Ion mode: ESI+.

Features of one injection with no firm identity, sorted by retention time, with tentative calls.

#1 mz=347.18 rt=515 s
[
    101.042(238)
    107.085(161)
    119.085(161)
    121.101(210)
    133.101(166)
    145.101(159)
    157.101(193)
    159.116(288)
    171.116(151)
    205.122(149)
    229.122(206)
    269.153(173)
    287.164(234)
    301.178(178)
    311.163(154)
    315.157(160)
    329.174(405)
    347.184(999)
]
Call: Small ions: 171.116 C13H15+, 159.116 C12H15+, 157.101 C12H13+, 121.101 C9H13+, 119.085 C9H11+, 107.085 C8H11+.

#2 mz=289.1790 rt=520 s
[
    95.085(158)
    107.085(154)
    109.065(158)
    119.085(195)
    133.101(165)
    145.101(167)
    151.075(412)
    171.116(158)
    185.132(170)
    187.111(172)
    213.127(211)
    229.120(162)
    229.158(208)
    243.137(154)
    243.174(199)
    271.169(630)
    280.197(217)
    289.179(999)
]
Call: Small ions: 171.116 C13H15+, 119.085 C9H11+, 109.065 C7H9O+, 107.085 C8H11+, 95.085 C7H11+.

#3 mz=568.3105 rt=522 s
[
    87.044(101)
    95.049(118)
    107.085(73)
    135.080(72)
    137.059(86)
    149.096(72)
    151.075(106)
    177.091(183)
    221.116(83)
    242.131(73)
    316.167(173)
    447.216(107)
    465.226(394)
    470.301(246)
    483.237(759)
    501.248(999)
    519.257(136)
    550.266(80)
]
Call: Small ions: 149.096 C10H13O+, 135.080 C9H11O+, 107.085 C8H11+, 95.049 C6H7O+, 87.044 C4H7O2+.

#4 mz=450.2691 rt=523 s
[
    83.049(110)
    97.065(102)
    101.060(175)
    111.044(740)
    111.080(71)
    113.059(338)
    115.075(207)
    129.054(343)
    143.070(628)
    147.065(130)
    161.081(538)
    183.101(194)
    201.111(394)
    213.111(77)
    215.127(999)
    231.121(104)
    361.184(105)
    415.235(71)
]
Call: Small ions: 161.081 C7H13O4+, 143.070 C7H11O3+, 129.054 C6H9O3+, 115.075 C6H11O2+, 113.059 C6H9O2+, 111.080 C7H11O+, 111.044 C6H7O2+, 101.060 C5H9O2+, 97.065 C6H9O+, 83.049 C5H7O+.

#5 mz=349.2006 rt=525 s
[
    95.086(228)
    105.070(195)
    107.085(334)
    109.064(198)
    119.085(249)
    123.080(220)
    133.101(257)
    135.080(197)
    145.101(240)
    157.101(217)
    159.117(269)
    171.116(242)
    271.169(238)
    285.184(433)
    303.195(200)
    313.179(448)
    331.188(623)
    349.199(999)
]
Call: Small ions: 171.116 C13H15+, 159.117 C12H15+, 157.101 C12H13+, 135.080 C9H11O+, 123.080 C8H11O+, 119.085 C9H11+, 109.064 C7H9O+, 107.085 C8H11+, 105.070 C8H9+, 95.086 C7H11+.

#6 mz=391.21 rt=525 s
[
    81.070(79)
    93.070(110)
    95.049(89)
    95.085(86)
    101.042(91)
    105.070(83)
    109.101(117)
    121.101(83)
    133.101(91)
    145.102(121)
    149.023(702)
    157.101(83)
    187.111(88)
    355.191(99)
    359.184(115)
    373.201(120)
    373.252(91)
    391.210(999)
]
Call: Small ions: 157.101 C12H13+, 121.101 C9H13+, 109.101 C8H13+, 105.070 C8H9+, 95.085 C7H11+, 95.049 C6H7O+, 93.070 C7H9+, 81.070 C6H9+.

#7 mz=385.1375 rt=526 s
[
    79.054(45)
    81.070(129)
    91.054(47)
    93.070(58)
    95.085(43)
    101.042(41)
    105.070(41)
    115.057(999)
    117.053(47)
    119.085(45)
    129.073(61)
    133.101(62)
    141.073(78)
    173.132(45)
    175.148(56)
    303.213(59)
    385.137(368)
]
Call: Small ions: 93.070 C7H9+, 81.070 C6H9+.

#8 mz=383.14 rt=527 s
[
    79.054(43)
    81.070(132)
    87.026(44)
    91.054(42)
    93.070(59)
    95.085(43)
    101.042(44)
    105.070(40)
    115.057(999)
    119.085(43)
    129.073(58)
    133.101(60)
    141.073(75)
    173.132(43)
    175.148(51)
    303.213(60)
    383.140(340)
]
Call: Small ions: 93.070 C7H9+, 81.070 C6H9+.

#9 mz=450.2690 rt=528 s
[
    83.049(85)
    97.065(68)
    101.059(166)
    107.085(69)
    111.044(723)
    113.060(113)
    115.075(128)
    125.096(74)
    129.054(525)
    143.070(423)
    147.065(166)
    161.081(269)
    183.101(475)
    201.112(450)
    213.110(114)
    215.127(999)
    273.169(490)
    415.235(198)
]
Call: Small ions: 161.081 C7H13O4+, 147.065 C6H11O4+, 143.070 C7H11O3+, 129.054 C6H9O3+, 125.096 C8H13O+, 115.075 C6H11O2+, 113.060 C6H9O2+, 111.044 C6H7O2+, 107.085 C8H11+, 101.059 C5H9O2+, 97.065 C6H9O+, 83.049 C5H7O+.

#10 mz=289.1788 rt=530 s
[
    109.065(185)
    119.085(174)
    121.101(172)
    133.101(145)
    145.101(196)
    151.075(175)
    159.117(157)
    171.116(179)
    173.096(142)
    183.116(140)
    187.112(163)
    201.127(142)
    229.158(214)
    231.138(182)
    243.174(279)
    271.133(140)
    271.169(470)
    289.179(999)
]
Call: Small ions: 171.116 C13H15+, 159.117 C12H15+, 121.101 C9H13+, 119.085 C9H11+, 109.065 C7H9O+.

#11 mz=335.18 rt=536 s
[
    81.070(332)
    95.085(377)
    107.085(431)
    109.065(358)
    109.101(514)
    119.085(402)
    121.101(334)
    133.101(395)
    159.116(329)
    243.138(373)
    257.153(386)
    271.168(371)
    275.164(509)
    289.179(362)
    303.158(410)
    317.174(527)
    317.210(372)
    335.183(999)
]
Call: Probably not a sample metabolite as such: calcium adduct ion, CaC14H33NO3S+.

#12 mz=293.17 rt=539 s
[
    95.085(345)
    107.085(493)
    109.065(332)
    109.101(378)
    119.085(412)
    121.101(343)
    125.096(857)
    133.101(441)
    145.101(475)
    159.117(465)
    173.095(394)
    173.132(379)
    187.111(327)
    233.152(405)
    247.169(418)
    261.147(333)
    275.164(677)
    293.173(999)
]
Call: Small ions: 173.132 C13H17+, 159.117 C12H15+, 125.096 C8H13O+, 109.065 C7H9O+, 95.085 C7H11+.

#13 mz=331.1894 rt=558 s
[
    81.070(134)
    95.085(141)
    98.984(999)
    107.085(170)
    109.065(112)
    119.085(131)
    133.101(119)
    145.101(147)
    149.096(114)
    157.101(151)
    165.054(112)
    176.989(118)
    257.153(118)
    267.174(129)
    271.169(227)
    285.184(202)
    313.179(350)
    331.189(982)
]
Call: Small ions: 157.101 C12H13+, 119.085 C9H11+, 109.065 C7H9O+, 107.085 C8H11+, 95.085 C7H11+, 81.070 C6H9+.

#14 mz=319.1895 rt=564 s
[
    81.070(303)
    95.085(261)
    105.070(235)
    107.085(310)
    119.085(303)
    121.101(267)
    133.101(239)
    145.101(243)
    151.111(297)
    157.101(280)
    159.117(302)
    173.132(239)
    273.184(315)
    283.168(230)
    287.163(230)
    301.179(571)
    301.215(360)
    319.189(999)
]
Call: Small ions: 173.132 C13H17+, 159.117 C12H15+, 157.101 C12H13+, 151.111 C10H15O+, 121.101 C9H13+, 119.085 C9H11+, 107.085 C8H11+, 105.070 C8H9+, 95.085 C7H11+, 81.070 C6H9+.

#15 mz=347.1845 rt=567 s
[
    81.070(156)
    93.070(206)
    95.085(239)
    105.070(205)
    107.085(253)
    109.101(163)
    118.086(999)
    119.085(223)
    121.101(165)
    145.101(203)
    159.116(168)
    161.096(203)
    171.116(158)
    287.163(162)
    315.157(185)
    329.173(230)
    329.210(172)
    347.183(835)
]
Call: Small ions: 171.116 C13H15+, 159.116 C12H15+, 121.101 C9H13+, 119.085 C9H11+, 118.086 C5H12NO2+, 109.101 C8H13+, 107.085 C8H11+, 105.070 C8H9+, 95.085 C7H11+, 93.070 C7H9+, 81.070 C6H9+.

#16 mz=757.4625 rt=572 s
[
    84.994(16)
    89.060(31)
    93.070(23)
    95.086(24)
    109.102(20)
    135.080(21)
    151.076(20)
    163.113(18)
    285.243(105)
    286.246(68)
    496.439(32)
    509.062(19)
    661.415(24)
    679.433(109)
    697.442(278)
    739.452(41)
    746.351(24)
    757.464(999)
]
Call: Small ions: 151.076 C9H11O2+, 135.080 C9H11O+, 95.086 C7H11+, 93.070 C7H9+, 89.060 C4H9O2+.

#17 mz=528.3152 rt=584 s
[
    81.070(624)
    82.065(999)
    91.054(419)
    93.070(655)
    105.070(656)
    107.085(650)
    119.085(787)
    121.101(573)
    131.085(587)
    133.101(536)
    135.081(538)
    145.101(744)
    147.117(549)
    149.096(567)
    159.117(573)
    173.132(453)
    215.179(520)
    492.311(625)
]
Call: Small ions: 173.132 C13H17+, 159.117 C12H15+, 149.096 C10H13O+, 147.117 C11H15+, 135.081 C9H11O+, 131.085 C10H11+, 121.101 C9H13+, 119.085 C9H11+, 107.085 C8H11+, 105.070 C8H9+, 93.070 C7H9+, 91.054 C7H7+, 82.065 C5H8N+, 81.070 C6H9+.

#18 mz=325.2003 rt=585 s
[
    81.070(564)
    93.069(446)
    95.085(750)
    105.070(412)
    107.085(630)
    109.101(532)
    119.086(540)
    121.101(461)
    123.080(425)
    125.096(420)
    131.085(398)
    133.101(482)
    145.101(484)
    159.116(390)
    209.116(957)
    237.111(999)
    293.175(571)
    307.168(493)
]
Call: Small ions: 159.116 C12H15+, 131.085 C10H11+, 125.096 C8H13O+, 123.080 C8H11O+, 121.101 C9H13+, 119.086 C9H11+, 109.101 C8H13+, 107.085 C8H11+, 105.070 C8H9+, 95.085 C7H11+, 93.069 C7H9+, 81.070 C6H9+.

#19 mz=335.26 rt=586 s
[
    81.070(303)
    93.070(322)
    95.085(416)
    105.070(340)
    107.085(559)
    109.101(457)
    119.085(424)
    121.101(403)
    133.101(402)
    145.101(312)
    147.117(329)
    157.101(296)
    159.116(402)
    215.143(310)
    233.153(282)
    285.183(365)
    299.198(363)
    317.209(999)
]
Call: Small ions: 147.117 C11H15+, 121.101 C9H13+, 119.085 C9H11+, 109.101 C8H13+, 107.085 C8H11+, 105.070 C8H9+, 95.085 C7H11+, 93.070 C7H9+, 81.070 C6H9+.

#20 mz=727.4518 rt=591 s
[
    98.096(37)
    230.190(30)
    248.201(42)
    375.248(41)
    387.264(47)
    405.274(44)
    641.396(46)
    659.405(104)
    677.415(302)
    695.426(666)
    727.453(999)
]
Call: Small ions: 98.096 C6H12N+.

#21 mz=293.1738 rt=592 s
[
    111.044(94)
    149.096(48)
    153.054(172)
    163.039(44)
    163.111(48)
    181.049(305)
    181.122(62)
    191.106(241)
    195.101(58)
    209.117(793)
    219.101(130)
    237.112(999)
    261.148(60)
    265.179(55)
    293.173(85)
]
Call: Small ions: 153.054 C8H9O3+, 111.044 C6H7O2+.

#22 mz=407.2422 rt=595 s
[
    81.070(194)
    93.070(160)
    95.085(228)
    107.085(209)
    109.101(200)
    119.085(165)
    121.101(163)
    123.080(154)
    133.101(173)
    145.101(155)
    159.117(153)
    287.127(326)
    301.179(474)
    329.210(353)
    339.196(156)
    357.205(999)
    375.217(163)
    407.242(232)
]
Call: Small ions: 159.117 C12H15+, 123.080 C8H11O+, 121.101 C9H13+, 119.085 C9H11+, 109.101 C8H13+, 107.085 C8H11+, 95.085 C7H11+, 93.070 C7H9+, 81.070 C6H9+.

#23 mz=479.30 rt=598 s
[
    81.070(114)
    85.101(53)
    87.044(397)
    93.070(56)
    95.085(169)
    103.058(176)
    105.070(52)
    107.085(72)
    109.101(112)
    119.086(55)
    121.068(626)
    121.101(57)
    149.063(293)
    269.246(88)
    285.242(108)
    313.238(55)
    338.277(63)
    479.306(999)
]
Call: Small ions: 121.101 C9H13+, 119.086 C9H11+, 109.101 C8H13+, 107.085 C8H11+, 105.070 C8H9+, 95.085 C7H11+, 93.070 C7H9+, 87.044 C4H7O2+, 85.101 C6H13+, 81.070 C6H9+.

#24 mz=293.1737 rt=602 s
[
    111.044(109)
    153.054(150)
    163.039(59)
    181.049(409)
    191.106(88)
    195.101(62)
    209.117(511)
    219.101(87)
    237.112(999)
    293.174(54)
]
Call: Small ions: 153.054 C8H9O3+, 111.044 C6H7O2+.

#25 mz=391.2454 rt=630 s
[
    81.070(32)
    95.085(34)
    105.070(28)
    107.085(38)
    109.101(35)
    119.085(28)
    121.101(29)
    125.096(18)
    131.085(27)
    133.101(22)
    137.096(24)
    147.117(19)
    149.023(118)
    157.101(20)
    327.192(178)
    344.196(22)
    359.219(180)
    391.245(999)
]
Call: Small ions: 157.101 C12H13+, 147.117 C11H15+, 137.096 C9H13O+, 131.085 C10H11+, 125.096 C8H13O+, 121.101 C9H13+, 119.085 C9H11+, 109.101 C8H13+, 107.085 C8H11+, 105.070 C8H9+, 95.085 C7H11+, 81.070 C6H9+.
